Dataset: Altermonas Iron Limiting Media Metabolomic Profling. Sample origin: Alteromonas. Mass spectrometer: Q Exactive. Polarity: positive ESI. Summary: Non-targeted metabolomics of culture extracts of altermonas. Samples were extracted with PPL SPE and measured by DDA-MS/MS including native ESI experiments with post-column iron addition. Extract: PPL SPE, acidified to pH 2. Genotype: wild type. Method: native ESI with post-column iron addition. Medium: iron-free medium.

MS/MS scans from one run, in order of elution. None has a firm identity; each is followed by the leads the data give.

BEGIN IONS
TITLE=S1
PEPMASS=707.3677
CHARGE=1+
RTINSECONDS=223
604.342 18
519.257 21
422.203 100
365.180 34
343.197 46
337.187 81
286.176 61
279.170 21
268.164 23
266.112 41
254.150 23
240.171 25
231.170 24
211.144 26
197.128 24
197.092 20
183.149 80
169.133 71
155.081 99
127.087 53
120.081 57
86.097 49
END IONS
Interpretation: Fragments with one fitting formula: 127.087 C6H11N2O+, 120.081 C8H10N+, 86.097 C5H12N+. Commonly read as 120.081 (phenylalanine immonium), 86.097 (leucine or isoleucine immonium), though other structures fit. No confident formula. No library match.

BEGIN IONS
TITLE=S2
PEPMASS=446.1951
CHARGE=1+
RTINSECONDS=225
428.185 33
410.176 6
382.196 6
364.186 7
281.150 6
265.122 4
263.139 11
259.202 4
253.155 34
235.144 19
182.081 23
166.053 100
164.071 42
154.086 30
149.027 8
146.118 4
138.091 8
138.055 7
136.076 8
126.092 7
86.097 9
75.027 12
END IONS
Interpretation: Precursor loses H2O to 428.185. Formula candidates: C19H32N3O7S+ 0.59. The first would be C19H31N3O7S as [M+H]+. Under C19H32N3O7S+: peaks explained: 428.185 C19H30N3O6S+, 410.176 C19H28N3O5S+, 382.196 C18H28N3O6+, 364.186 C18H26N3O5+, 281.150 C14H21N2O4+, 263.139 C14H19N2O3+, 253.155 C13H21N2O3+, 235.144 C13H19N2O2+, 182.081 C9H12NO3+, 166.053 C5H12NO3S+, 164.071 C9H10NO2+, 154.086 C8H12NO2+, 149.027 C5H9O3S+, 138.091 C8H12NO+, 138.055 C7H8NO2+, 136.076 C8H10NO+, 126.092 C7H12NO+, 86.097 C5H12N+, 75.027 C3H7S+. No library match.

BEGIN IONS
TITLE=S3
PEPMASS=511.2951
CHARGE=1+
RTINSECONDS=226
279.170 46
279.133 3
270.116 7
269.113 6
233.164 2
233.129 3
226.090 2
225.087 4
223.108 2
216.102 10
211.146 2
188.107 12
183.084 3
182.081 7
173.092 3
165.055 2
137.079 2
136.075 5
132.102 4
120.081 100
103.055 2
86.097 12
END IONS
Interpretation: Fragments with one fitting formula: 120.081 C8H10N+, 86.097 C5H12N+. Commonly read as 120.081 (phenylalanine immonium), though other structures fit. Formula candidates: C25H43N4O5S+ 0.10. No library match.
